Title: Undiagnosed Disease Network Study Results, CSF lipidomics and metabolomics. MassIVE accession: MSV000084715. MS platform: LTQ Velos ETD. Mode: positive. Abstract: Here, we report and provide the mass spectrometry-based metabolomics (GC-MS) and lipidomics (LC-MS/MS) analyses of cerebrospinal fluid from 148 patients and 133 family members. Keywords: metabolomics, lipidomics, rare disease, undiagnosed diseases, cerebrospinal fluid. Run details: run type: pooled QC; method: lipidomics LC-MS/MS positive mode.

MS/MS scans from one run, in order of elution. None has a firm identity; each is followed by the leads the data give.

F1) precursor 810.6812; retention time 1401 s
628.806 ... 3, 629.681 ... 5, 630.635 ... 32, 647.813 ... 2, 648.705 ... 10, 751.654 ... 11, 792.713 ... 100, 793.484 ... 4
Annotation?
Tentative composition C48H92NO8+. Some main peaks are unassigned, so the spectrum may be mixed.

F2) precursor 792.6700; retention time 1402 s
264.252 ... 42, 600.605 ... 4, 612.607 ... 100 "C42H78NO+ (loss of C6H12O6)", 613.251 ... 2, 614.612 ... 11, 630.612 ... 34 "C46H78+•"
What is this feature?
Likely the lipid HexCer 42:2;O2 (C48H91NO8, [M+H-H2O]+).

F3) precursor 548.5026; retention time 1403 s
103.060 ... 4, 103.137 ... 4, 106.136 ... 4, 107.049 ... 100 "C7H7O+", 112.916 ... 4, 121.065 ... 4 "C8H9O+", 149.060 ... 62 "C9H9O2+", 163.111 ... 8 "C11H15O+", 167.071 ... 4, 172.945 ... 4, 187.983 ... 4, 282.879 ... 4, 430.430 ... 4, 502.036 ... 4
Best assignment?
[M+NH4]+ of C35H62O3; probably Irganox 1076, CCCCCCCCCCCCCCCCCCOC(=O)CCc1cc(C(C)(C)C)c(O)c(C(C)(C)C)c1 or a near isomer. Likely class: Fatty Acyls.
Possible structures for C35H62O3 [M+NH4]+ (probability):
  Irganox 1076, CCCCCCCCCCCCCCCCCCOC(=O)CCc1cc(C(C)(C)C)c(O)c(C(C)(C)C)c1, p=0.79
  other, p=0.21

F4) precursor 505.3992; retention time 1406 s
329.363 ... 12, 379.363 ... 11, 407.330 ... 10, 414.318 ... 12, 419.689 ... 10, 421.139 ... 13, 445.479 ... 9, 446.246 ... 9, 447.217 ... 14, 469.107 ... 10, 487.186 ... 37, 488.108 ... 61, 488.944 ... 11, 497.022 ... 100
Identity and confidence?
Tentative composition C30H53N2O4+. This scan alone may not settle the call.

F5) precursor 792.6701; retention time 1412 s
250.253 ... 11 "C17H32N+", 262.253 ... 100 "C18H32N+", 264.268 ... 9 "C18H34N+", 280.264 ... 11 "C18H34NO+", 368.388 ... 3, 612.608 ... 3, 614.623 ... 5 "C42H80NO+ (loss of C6H10O6)", 630.618 ... 4
Best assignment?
A weak lead: HexCer 42:2;O2, C48H91NO8, [M+H-H2O]+.

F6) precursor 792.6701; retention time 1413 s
262.267 ... 43, 264.284 ... 3, 368.402 ... 2, 600.595 ... 4, 612.646 ... 100 "C43H82N+ (loss of C5H8O7)", 614.639 ... 12, 630.625 ... 36
Identity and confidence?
A weak lead: HexCer 42:2;O2, C48H91NO8, [M+H-H2O]+. This scan alone may not settle the call.

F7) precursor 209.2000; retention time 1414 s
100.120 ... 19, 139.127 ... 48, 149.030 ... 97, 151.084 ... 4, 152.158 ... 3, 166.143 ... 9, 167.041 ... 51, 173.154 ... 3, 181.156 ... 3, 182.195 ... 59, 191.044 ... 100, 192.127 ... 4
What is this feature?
Ion formula C13H25N2+; adduct and structure open. This scan alone may not settle the call. Some main peaks are unassigned, so the spectrum may be mixed.

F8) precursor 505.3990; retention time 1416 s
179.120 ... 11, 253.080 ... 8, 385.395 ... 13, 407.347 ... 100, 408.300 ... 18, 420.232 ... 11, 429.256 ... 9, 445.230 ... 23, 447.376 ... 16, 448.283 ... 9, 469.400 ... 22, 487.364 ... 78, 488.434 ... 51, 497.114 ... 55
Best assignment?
Tentative composition C30H53N2O4+. This scan alone may not settle the call.
